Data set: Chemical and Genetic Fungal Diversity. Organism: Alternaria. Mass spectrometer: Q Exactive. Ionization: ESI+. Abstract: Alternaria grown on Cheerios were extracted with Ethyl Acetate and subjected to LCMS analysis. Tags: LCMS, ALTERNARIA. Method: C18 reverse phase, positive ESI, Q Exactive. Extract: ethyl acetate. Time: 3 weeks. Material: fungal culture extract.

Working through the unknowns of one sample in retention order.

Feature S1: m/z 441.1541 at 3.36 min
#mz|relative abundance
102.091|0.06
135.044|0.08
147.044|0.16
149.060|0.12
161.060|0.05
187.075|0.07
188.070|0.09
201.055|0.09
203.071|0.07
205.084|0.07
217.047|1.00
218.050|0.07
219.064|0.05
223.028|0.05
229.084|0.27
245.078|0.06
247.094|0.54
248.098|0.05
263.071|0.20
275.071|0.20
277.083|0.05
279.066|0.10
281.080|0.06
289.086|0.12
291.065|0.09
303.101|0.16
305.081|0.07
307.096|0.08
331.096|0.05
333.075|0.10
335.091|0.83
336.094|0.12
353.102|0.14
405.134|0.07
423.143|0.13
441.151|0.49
Precursor loses H2O to 423.143. By mass alone: 102.091 C5H12NO+.

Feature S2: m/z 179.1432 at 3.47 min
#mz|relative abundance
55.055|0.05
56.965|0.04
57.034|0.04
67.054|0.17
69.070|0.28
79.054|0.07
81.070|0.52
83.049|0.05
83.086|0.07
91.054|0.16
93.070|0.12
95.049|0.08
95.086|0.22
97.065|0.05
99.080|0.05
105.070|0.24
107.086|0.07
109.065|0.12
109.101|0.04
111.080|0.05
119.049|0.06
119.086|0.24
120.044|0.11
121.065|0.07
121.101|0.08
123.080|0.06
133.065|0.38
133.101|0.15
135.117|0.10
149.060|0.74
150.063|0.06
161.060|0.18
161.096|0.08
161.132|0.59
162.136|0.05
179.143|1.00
The ion is C12H19O+.
Annotated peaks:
- 55.055 = C4H7+
- 57.034 = C3H5O+
- 67.054 = C5H7+
- 69.070 = C5H9+
- 79.054 = C6H7+
- 81.070 = C6H9+ (C6H10O lost)
- 83.049 = C5H7O+ (C7H12 lost)
- 83.086 = C6H11+ (C6H8O lost)
- 91.054 = C7H7+ (C5H12O lost)
- 93.070 = C7H9+ (C5H10O lost)
- 95.049 = C6H7O+ (C6H12 lost)
- 95.086 = C7H11+ (C5H8O lost)
- 97.065 = C6H9O+ (C6H10 lost)
- 99.080 = C6H11O+ (C6H8 lost)
- 105.070 = C8H9+ (C4H10O lost)
- 107.086 = C8H11+ (C4H8O lost)
- 109.065 = C7H9O+ (C5H10 lost)
- 109.101 = C8H13+ (C4H6O lost)
- 111.080 = C7H11O+ (C5H8 lost)
- 119.086 = C9H11+ (C3H8O lost)
- 121.065 = C8H9O+ (C4H10 lost)
- 121.101 = C9H13+ (C3H6O lost)
- 123.080 = C8H11O+ (C4H8 lost)
- 133.101 = C10H13+ (C2H6O lost)
- 135.117 = C10H15+ (C2H4O lost)
- 161.132 = C12H17+ (H2O lost)
- 179.143 = C12H19O+ (precursor)

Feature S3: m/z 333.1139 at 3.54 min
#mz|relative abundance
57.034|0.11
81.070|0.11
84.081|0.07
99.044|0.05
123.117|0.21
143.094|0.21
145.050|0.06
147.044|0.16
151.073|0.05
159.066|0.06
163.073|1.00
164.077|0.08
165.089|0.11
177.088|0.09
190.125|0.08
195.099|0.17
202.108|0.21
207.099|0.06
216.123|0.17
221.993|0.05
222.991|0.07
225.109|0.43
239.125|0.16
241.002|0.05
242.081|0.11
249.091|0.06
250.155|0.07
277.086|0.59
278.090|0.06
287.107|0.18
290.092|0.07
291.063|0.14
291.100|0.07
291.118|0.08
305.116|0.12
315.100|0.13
By mass alone: 145.050 C6H9O4+, 123.117 C9H15+, 99.044 C5H7O2+, 84.081 C5H10N+, 81.070 C6H9+.

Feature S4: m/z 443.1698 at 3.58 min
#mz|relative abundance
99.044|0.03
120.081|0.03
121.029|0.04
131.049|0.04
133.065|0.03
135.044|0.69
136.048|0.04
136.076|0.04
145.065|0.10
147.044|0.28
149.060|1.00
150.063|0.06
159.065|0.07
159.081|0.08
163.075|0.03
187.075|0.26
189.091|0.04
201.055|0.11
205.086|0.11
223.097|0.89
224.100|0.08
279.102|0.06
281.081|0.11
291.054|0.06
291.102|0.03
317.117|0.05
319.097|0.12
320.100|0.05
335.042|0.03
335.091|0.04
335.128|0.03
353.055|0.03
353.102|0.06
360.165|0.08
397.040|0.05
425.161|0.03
Best ion formula, uncertain: C24H27O8+.
Annotated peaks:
- 135.044 = C8H7O2+
- 145.065 = C10H9O+
- 147.044 = C9H7O2+
- 149.060 = C9H9O2+
- 159.065 = C7H11O4+
- 159.081 = C11H11O+
- 187.075 = C12H11O2+
- 201.055 = C12H9O3+
- 205.086 = C12H13O3+
- 223.097 = C12H15O4+
- 279.102 = C18H15O3+
- 281.081 = C17H13O4+
- 317.117 = C21H17O3+
- 353.102 = C20H17O6+ (C4H10O2 lost)

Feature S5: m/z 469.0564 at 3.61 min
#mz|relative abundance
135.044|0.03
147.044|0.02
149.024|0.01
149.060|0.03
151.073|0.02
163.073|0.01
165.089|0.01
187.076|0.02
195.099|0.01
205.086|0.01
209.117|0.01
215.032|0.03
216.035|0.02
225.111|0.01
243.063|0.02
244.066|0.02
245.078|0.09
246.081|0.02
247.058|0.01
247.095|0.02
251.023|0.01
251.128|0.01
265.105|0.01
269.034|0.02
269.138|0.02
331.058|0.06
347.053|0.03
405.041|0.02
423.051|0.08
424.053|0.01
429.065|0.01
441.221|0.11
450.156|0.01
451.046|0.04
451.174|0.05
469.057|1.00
Precursor loses H2O to 451.046, CH2O2 to 423.051, CH2O2 + H2O to 405.041.

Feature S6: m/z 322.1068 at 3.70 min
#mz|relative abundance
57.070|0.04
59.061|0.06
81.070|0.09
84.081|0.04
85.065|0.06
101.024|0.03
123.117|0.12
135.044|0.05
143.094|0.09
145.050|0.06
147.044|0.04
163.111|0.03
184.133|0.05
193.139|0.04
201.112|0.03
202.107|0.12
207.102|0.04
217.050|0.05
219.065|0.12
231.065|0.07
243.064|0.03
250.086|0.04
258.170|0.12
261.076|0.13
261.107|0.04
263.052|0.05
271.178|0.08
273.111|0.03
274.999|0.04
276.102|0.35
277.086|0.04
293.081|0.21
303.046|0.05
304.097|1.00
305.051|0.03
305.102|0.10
Best ion formula, uncertain: C19H16NO4+.
Annotated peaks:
- 81.070 = C6H9+
- 85.065 = C5H9O+
- 135.044 = C8H7O2+
- 145.050 = C6H9O4+
- 217.050 = C12H9O4+
- 219.065 = C12H11O4+
- 231.065 = C13H11O4+ (C6H5N lost)
- 250.086 = C16H12NO2+ (C3H4O2 lost)
- 276.102 = C18H14NO2+ (CH2O2 lost)
- 277.086 = C18H13O3+ (CH3NO lost)
- 293.081 = C18H13O4+ (CH3N lost)
- 304.097 = C19H14NO3+ (H2O lost)

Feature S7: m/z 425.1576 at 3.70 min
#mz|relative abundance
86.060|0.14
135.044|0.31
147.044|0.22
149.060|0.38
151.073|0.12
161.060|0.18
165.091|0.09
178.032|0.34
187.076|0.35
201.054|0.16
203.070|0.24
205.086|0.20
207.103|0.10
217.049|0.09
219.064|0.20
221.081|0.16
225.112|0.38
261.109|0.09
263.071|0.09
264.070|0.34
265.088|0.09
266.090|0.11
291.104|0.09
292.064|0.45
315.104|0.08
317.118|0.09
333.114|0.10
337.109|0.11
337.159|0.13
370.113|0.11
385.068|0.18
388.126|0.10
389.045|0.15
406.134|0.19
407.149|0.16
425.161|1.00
By mass alone: 86.060 C4H8NO+.

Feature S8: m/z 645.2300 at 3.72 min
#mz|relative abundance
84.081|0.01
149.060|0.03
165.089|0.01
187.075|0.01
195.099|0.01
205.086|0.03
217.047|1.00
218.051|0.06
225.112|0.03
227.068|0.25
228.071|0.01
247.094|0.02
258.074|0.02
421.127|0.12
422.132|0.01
Unassigned.

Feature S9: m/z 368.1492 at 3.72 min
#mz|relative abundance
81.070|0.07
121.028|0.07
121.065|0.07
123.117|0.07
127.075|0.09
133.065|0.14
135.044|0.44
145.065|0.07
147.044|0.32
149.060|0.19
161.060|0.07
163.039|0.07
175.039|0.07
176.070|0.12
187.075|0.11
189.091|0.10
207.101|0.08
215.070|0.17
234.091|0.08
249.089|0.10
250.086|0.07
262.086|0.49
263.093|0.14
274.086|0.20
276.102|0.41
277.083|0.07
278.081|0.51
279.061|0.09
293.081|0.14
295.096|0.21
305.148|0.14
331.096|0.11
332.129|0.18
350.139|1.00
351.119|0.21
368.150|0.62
C21H22NO5+; most likely C21H21NO5 as [M+H]+. No structure assigned.
Annotated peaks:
- 81.070 = C6H9+
- 121.028 = C7H5O2+
- 121.065 = C8H9O+
- 123.117 = C9H15+
- 127.075 = C7H11O2+
- 133.065 = C9H9O+
- 135.044 = C8H7O2+
- 145.065 = C10H9O+
- 147.044 = C9H7O2+
- 149.060 = C9H9O2+
- 161.060 = C10H9O2+
- 163.039 = C9H7O3+
- 175.039 = C10H7O3+
- 176.070 = C10H10NO2+
- 187.075 = C12H11O2+
- 189.091 = C12H13O2+
- 207.101 = C12H15O3+
- 215.070 = C13H11O3+
- 234.091 = C16H12NO+
- 250.086 = C16H12NO2+
- 262.086 = C17H12NO2+
- 274.086 = C18H12NO2+ (C3H10O3 lost)
- 276.102 = C18H14NO2+ (C3H8O3 lost)
- 278.081 = C17H12NO3+ (C4H10O2 lost)
- 293.081 = C18H13O4+ (C3H9NO lost)
- 295.096 = C18H15O4+ (C3H7NO lost)
- 332.129 = C21H18NO3+ (2 H2O lost)
- 350.139 = C21H20NO4+ (H2O lost)
- 368.150 = C21H22NO5+ (precursor)

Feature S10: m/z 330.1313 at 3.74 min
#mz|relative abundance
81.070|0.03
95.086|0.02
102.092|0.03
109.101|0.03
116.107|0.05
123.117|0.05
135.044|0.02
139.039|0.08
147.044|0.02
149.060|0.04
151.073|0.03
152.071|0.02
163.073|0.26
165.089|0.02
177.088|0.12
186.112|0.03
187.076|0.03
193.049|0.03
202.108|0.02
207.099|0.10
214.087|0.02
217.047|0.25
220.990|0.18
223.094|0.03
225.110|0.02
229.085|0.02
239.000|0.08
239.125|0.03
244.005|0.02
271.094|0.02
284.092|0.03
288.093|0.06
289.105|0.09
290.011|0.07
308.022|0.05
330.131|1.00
Best ion formula, uncertain: C16H21NNaO5+. This scan alone may not settle the call.
Annotated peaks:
- 81.070 = C6H9+
- 95.086 = C7H11+
- 102.092 = C5H12NO+
- 109.101 = C8H13+
- 116.107 = C6H14NO+
- 123.117 = C9H15+
- 135.044 = C8H7O2+
- 139.039 = C7H7O3+
- 147.044 = C9H7O2+
- 149.060 = C9H9O2+
- 151.073 = C7H12NaO2+
- 152.071 = C8H10NO2+
- 163.073 = C8H12NaO2+
- 165.089 = C8H14NaO2+
- 177.088 = C9H14NaO2+
- 186.112 = C9H16NO3+
- 187.076 = C12H11O2+
- 193.049 = C10H9O4+
- 202.108 = C9H16NO4+
- 207.099 = C10H16NaO3+
- 214.087 = C13H12NO2+
- 217.047 = C10H10NaO4+
- 223.094 = C10H16NaO4+
- 225.110 = C10H18NaO4+
- 229.085 = C14H13O3+
- 271.094 = C14H16NaO4+ (C2H5NO lost)
- 289.105 = C14H18NaO5+ (C2H3N lost)
- 330.131 = C16H21NNaO5+ (precursor)

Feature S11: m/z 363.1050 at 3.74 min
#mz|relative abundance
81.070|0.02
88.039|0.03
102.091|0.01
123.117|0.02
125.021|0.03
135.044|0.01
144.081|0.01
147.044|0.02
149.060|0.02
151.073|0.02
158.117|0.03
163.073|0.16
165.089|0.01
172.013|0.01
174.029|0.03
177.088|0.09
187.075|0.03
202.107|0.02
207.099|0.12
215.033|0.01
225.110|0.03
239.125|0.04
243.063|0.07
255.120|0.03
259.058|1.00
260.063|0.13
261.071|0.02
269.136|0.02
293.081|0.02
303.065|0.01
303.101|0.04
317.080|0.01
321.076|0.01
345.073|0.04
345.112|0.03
Best ion formula, uncertain: C16H20NaO8+.
Annotated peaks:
- 163.073 = C8H12NaO2+
- 177.088 = C9H14NaO2+
- 207.099 = C10H16NaO3+
- 243.063 = C12H12NaO4+
- 259.058 = C12H12NaO5+

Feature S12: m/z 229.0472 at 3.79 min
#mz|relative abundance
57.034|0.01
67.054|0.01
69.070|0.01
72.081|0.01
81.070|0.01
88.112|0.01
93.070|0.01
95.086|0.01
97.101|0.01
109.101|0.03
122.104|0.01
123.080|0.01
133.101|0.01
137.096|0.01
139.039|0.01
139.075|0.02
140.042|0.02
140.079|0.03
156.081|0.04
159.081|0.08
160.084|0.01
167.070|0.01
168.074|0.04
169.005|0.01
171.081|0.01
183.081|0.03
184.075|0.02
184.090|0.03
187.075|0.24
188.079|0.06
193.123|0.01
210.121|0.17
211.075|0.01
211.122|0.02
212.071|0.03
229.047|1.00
Best ion formula, uncertain: C11H10NaO4+. This ion alone may not settle the call.

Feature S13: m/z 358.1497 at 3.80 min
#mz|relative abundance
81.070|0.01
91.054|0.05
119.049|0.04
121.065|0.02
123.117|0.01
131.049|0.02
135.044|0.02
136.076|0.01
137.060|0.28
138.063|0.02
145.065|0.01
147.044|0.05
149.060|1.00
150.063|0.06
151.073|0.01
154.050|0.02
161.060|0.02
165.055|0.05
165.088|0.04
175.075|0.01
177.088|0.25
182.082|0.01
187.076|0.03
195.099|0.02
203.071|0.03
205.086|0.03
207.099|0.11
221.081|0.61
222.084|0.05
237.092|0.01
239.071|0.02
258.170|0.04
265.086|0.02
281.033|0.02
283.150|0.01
Best ion formula, uncertain: C16H24NO8+.
Annotated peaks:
- 91.054 = C7H7+
- 119.049 = C8H7O+
- 137.060 = C8H9O2+
- 147.044 = C9H7O2+
- 149.060 = C9H9O2+
- 165.055 = C9H9O3+
- 221.081 = C12H13O4+

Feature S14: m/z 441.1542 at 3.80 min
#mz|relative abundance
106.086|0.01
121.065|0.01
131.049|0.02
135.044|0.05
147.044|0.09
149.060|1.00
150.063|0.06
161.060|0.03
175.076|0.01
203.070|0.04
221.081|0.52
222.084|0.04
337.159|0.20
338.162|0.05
Best ion formula, uncertain: C24H25O8+. This ion alone may not settle the call.
Annotated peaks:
- 135.044 = C8H7O2+
- 147.044 = C9H7O2+
- 149.060 = C9H9O2+
- 221.081 = C12H13O4+

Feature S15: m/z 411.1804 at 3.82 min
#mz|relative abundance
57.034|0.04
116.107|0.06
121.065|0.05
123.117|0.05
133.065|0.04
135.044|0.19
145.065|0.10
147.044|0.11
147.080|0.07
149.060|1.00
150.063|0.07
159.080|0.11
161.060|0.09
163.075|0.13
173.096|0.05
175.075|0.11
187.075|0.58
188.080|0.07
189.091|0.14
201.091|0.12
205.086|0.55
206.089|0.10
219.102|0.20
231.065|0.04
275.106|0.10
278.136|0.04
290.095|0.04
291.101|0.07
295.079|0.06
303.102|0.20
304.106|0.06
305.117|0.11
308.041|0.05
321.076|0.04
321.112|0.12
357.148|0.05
Best ion formula, uncertain: C24H27O6+.
Structure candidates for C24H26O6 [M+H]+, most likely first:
- COc1cc(C=CC(C)=O)ccc1OCCOc1ccc(C=CC(C)=O)cc1OC 15%
- something else 85%
Annotated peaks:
- 57.034 = C3H5O+
- 121.065 = C8H9O+
- 123.117 = C9H15+
- 133.065 = C9H9O+
- 135.044 = C8H7O2+
- 145.065 = C10H9O+
- 147.044 = C9H7O2+
- 147.080 = C10H11O+
- 149.060 = C9H9O2+
- 159.080 = C11H11O+
- 161.060 = C10H9O2+
- 163.075 = C10H11O2+
- 173.096 = C12H13O+
- 175.075 = C11H11O2+
- 187.075 = C12H11O2+
- 189.091 = C12H13O2+
- 201.091 = C13H13O2+
- 205.086 = C12H13O3+
- 219.102 = C13H15O3+
- 275.106 = C19H15O2+
- 305.117 = C20H17O3+
- 321.112 = C20H17O4+ (C4H10O2 lost)
- 357.148 = C24H21O3+ (3 H2O lost)
